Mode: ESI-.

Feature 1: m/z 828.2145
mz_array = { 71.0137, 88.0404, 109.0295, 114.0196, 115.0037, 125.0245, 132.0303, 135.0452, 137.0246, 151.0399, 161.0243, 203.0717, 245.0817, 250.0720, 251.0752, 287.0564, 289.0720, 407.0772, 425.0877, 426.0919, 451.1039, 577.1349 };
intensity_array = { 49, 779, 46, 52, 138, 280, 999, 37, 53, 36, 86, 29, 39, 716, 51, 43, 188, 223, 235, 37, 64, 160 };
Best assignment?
Small ions: 125.0245 C6H5O3-, 115.0037 C4H3O4-, 114.0196 C4H4NO3-, 88.0404 C3H6NO2-. CE 27.5.

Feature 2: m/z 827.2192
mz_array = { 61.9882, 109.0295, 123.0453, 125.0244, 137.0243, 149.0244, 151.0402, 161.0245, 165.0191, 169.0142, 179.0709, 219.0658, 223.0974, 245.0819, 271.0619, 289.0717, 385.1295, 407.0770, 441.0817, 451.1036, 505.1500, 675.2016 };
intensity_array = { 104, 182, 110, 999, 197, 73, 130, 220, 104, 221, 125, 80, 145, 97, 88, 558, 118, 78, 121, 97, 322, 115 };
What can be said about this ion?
Small ions: 165.0191 C8H5O4-, 125.0244 C6H5O3-, 123.0453 C7H7O2-, 109.0295 C6H5O2-. CE 27.5.

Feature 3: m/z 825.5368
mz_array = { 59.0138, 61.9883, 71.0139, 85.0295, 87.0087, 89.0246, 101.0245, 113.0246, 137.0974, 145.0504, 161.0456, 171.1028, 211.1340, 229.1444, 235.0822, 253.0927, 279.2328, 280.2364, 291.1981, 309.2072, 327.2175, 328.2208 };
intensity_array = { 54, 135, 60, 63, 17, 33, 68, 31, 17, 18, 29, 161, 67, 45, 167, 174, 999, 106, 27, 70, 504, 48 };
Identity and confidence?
Small ions: 171.1028 C9H15O3-, 101.0245 C4H5O3-, 85.0295 C4H5O2-, 71.0139 C3H3O2-, 59.0138 C2H3O2-. CE 27.5.

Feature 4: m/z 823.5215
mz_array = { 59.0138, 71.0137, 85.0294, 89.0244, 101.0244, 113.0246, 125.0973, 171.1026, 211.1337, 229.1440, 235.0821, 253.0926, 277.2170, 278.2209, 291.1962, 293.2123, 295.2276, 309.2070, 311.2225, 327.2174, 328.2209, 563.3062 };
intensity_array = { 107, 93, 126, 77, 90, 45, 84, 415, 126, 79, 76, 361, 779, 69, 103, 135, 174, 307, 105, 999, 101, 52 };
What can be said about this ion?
Small ions: 171.1026 C9H15O3-, 125.0973 C8H13O-, 101.0244 C4H5O3-, 89.0244 C3H5O3-, 85.0294 C4H5O2-, 71.0137 C3H3O2-, 59.0138 C2H3O2-. CE 27.5.

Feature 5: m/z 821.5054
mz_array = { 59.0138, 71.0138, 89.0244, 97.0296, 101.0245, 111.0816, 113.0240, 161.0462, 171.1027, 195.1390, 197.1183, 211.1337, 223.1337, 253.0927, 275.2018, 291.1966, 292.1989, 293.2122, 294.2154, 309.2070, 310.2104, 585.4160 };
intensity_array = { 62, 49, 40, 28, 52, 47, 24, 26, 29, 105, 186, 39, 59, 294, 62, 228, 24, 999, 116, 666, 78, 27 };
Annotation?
Small ions: 101.0245 C4H5O3-, 59.0138 C2H3O2-. CE 27.5.

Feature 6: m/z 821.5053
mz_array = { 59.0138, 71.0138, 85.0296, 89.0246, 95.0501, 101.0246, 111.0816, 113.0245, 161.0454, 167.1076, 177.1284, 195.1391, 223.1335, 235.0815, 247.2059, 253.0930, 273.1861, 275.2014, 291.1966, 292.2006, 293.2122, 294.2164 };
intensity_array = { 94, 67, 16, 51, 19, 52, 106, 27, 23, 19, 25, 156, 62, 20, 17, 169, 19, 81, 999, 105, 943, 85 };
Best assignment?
Small ions: 111.0816 C7H11O-, 101.0246 C4H5O3-, 89.0246 C3H5O3-, 71.0138 C3H3O2-, 59.0138 C2H3O2-. CE 27.5.

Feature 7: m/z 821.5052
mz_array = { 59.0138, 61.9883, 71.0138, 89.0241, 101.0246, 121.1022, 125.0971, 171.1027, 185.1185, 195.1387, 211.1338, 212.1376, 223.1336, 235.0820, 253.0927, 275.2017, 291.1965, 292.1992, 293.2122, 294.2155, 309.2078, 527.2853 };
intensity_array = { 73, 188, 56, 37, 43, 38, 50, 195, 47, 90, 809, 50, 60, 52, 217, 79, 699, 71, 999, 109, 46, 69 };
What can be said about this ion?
Small ions: 171.1027 C9H15O3-, 71.0138 C3H3O2-, 59.0138 C2H3O2-. CE 27.5.

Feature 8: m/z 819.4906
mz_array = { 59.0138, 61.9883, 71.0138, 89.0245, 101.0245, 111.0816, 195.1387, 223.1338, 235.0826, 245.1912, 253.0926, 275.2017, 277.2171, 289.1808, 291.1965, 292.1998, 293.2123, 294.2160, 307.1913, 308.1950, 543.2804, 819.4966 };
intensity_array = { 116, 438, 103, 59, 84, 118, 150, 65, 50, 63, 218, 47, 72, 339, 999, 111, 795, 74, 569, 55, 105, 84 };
ann = ["C2H3O2-", "", "C3H3O2-", "C3H5O3-", "C4H5O3-", "C7H11O-", "C12H19O2-", "C13H19O3-", "C9H15O7-", "C17H25O-", "C9H17O8-", "C18H27O2-", "C18H29O2-", "C18H25O3-", "C18H27O3-", "", "C18H29O3-", "", "C18H27O4-", "", "C27H43O11-", "precursor"]
Best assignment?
Ion formula probably C45H71O13-. CE 27.5.

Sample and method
Source given for the study: Saraca dives
MS platform: Q Exactive
Dataset: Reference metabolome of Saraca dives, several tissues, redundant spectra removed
